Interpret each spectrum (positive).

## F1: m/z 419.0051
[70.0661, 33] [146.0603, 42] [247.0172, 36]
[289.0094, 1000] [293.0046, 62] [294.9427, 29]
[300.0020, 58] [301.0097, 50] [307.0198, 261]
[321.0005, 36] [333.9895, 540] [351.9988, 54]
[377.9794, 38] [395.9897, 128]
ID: Probably not a sample metabolite as such: iron adduct ion, FeC17H15O9+. Energy setting: 30.

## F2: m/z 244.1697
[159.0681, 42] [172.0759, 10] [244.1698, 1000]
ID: Ion C16H22NO+, likely [M+H]+ of C16H21NO; structure open. Class: Quinolines and derivatives. Energy setting: 30.
Candidates for C16H21NO [M+H]+, with the chance of each: HHQ, CCCCCCCc1cc(=O)c2ccccc2[nH]1, p=0.49 | 2-(5-methylhexyl)-1H-quinolin-4-one, CC(C)CCCCc1cc(=O)c2ccccc2[nH]1, p=0.04 | something else, p=0.47
Peak formulas, by exact mass: 244.1698 = C16H22NO+ (precursor) | 172.0759 = C11H10NO+ (C5H12 lost) | 159.0681 = C10H9NO+•

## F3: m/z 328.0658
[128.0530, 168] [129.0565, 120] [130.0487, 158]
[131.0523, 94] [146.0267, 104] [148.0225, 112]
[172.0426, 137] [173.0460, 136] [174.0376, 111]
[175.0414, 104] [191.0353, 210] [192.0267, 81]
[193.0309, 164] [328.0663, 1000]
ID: No confident formula. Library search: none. Energy setting: 30.

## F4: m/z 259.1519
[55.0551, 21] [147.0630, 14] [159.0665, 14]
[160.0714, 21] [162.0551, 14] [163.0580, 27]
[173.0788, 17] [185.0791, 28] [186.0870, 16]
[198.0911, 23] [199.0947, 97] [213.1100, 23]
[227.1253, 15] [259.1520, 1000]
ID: Precursor loses CH4O to 227.1253, C2H6O to 213.1100. No confident formula. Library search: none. Energy setting: 30.

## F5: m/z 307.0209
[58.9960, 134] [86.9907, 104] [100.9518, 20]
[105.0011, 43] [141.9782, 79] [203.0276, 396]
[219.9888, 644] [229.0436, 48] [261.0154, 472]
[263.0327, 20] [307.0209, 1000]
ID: [M+H]+ of C13H10N2O3S2; best candidate, uncertain: O=C(O)C1CSC(c2csc(-c3ccccc3O)n2)=N1. Class: Carboxylic acids and derivatives. Energy setting: 30.
Candidates for C13H10N2O3S2 [M+H]+, with the chance of each: O=C(O)C1CSC(c2csc(-c3ccccc3O)n2)=N1, p=0.55 | C=COc1ccc2nc(C3=NC(C(=O)O)CS3)sc2c1, p=0.06 | O=C(O)C1CSC(C=Cc2nc3ccc(O)cc3s2)=N1, p=0.03 | something else, p=0.36
Peak formulas, by exact mass: 307.0209 = C13H11N2O3S2+ (precursor) | 261.0154 = C12H9N2OS2+ (CH2O2 lost) | 229.0436 = C12H9N2OS+ (CH2O2S lost) | 219.9888 = C10H6NOS2+ (C3H5NO2 lost) | 203.0276 = C10H7N2OS+ | 141.9782 = C5H4NS2+ | 105.0011 = C3H5O2S+ | 86.9907 = C3H3OS+ | 58.9960 = C2H3S+

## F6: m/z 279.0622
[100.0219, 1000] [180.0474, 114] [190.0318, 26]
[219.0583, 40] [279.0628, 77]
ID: Tentative composition C13H15N2OS2+. Energy setting: 30.
Peak formulas, by exact mass: 279.0628 = C13H15N2OS2+ (precursor) | 219.0583 = C11H11N2OS+ (C2H4S lost) | 180.0474 = C9H10NOS+ (C4H5NS lost) | 100.0219 = C4H6NS+

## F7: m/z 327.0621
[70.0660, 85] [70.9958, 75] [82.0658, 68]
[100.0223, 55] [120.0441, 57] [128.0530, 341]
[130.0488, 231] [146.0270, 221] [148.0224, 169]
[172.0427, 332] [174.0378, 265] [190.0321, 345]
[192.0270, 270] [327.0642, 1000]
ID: Low-mass fragments fit 120.0441 C7H6NO+. No confident formula. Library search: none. Energy setting: 30.

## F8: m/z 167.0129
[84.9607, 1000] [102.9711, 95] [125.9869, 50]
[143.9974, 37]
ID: Likely inorganic or metal-containing ion. Energy setting: 30.
